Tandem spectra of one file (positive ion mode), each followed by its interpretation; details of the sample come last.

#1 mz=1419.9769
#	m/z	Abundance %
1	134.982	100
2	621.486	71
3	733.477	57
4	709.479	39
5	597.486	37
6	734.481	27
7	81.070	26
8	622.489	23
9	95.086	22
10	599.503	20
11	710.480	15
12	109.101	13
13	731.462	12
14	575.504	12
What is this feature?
Small ions: 109.101 C8H13+, 95.086 C7H11+, 81.070 C6H9+. No confident formula. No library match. RT = 6.9 min

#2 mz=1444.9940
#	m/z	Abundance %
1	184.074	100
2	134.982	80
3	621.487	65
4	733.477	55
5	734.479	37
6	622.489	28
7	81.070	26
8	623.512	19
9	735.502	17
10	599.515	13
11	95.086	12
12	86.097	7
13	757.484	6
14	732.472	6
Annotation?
Small ions: 95.086 C7H11+, 86.097 C5H12N+, 81.070 C6H9+. No confident formula. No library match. RT = 7.0 min

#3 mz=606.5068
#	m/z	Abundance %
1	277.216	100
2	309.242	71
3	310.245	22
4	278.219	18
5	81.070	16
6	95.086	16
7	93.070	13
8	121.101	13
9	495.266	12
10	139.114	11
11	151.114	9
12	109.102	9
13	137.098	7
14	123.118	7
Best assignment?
Likely formula C37H64O5 ([M+NH4]+, ion C37H68NO5+). A better scan would help confirm this. (p = 0.74). RT = 6.9 min.
Fragment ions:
  309.242 C19H33O3+
  277.216 C18H29O2+
  121.101 C9H13+
  95.086 C7H11+
  93.070 C7H9+
  81.070 C6H9+

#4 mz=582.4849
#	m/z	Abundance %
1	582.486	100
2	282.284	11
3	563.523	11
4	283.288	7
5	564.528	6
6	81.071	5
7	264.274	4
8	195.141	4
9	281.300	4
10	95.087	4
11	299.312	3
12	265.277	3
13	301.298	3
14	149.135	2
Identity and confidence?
Best ion formula, uncertain: C36H65NNaO3+. This ion alone may not settle the call. RT = 6.8 min

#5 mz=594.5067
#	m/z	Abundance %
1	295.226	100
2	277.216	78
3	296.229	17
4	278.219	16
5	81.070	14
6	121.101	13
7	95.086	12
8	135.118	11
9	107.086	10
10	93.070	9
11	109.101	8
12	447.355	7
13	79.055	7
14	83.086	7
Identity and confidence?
Likely formula C36H64O5 ([M+NH4]+, ion C36H68NO5+). (p = 0.90). RT = 6.9 min.
Fragment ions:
  295.226 C18H31O3+
  277.216 C18H29O2+
  121.101 C9H13+
  109.101 C8H13+
  107.086 C8H11+
  95.086 C7H11+
  93.070 C7H9+
  83.086 C6H11+
  81.070 C6H9+
  79.055 C6H7+

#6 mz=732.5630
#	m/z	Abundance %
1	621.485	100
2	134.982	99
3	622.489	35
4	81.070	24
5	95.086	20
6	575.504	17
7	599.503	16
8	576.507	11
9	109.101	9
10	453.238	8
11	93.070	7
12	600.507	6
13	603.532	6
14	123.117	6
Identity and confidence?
Small ions: 123.117 C9H15+, 109.101 C8H13+, 95.086 C7H11+, 93.070 C7H9+, 81.070 C6H9+. No confident formula. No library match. RT = 6.9 min

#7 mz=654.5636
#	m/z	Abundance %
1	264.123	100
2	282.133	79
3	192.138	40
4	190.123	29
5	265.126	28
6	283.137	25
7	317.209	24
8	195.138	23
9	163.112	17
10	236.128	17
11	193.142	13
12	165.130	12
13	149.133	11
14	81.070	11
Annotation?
Best ion formula, uncertain: C39H76NO6+. A better scan would help confirm this. RT = 6.8 min

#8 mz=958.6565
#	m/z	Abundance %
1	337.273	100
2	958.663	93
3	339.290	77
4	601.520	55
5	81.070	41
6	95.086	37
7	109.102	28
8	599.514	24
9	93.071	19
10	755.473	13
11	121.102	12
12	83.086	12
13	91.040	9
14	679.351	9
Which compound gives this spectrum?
Small ions: 121.102 C9H13+, 95.086 C7H11+, 93.071 C7H9+, 91.040 C3H7O3+, 83.086 C6H11+, 81.070 C6H9+. No confident formula. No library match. RT = 6.9 min

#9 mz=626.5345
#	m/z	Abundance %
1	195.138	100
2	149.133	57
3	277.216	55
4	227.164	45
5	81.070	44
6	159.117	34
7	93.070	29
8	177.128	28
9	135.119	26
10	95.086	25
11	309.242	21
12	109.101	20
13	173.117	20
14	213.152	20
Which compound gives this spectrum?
Likely formula C37H68O6 ([M+NH4]+, ion C37H72NO6+). (p = 0.78). RT = 6.8 min.
Fragment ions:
  309.242 C19H33O3+
  277.216 C18H29O2+
  227.164 C13H23O3+
  213.152 C15H19N+•
  195.138 C12H19O2+
  177.128 C12H17O+
  173.117 C9H17O3+
  159.117 C12H15+
  149.133 C11H17+
  109.101 C8H13+
  95.086 C7H11+
  93.070 C7H9+
  81.070 C6H9+

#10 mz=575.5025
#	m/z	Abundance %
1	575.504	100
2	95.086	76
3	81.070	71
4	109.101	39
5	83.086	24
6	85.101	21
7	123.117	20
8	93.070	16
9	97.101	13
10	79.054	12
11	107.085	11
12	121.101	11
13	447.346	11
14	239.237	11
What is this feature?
Best ion formula, uncertain: C37H67O4+. RT = 6.8 min.
Fragment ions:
  575.504 C37H67O4+ precursor
  447.346 C28H47O4+
  239.237 C16H31O+
  123.117 C9H15+
  121.101 C9H13+
  109.101 C8H13+
  107.085 C8H11+
  97.101 C7H13+
  95.086 C7H11+
  93.070 C7H9+
  85.101 C6H13+
  83.086 C6H11+
  81.070 C6H9+
  79.054 C6H7+

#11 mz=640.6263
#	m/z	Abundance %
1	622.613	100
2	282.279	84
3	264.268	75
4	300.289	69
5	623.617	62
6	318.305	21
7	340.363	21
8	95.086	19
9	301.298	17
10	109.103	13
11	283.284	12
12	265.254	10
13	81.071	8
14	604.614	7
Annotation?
Probably Cer 40:0;O3, C40H81NO4, as [M+H]+. (p = 0.74). RT = 6.8 min.
Fragment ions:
  622.613 C40H80NO3+ loss of H2O
  300.289 C18H38NO2+
  282.279 C18H36NO+
  265.254 C18H33O+
  264.268 C18H34N+
  95.086 C7H11+
  81.071 C6H9+

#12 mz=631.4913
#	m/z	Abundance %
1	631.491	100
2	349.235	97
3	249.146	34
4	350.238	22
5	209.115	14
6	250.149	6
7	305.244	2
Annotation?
Best ion formula, uncertain: C37H68NaO6+. RT = 6.8 min.
Fragment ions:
  631.491 C37H68NaO6+ precursor
  249.146 C13H22NaO3+
  209.115 C10H18NaO3+

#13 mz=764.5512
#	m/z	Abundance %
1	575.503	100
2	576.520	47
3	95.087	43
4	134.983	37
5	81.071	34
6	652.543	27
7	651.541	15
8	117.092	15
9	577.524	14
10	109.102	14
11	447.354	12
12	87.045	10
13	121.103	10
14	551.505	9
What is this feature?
Small ions: 117.092 C6H13O2+, 109.102 C8H13+, 95.087 C7H11+, 87.045 C4H7O2+, 81.071 C6H9+. No confident formula. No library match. RT = 6.9 min

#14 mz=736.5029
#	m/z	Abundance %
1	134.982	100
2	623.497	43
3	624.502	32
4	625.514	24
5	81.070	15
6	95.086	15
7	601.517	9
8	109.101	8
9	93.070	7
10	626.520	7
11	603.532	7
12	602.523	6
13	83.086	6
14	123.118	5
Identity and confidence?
Small ions: 109.101 C8H13+, 95.086 C7H11+, 93.070 C7H9+, 83.086 C6H11+, 81.070 C6H9+. No confident formula. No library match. RT = 6.9 min

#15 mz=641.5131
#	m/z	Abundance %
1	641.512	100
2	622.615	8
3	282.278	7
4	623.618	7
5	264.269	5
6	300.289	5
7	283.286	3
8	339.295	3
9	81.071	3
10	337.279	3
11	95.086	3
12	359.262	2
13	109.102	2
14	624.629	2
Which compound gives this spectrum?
Ion formula C39H70NaO5+; adduct and structure open. A better scan would help confirm this. RT = 6.9 min

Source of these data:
Source: Zea mays
Instrument: Q-Exactive
Preparation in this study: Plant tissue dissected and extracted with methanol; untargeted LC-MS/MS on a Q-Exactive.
Treatment: untreated control
Material: corn plant tissue
Extract: methanol
Title: Corn-Bacillus Interaction V
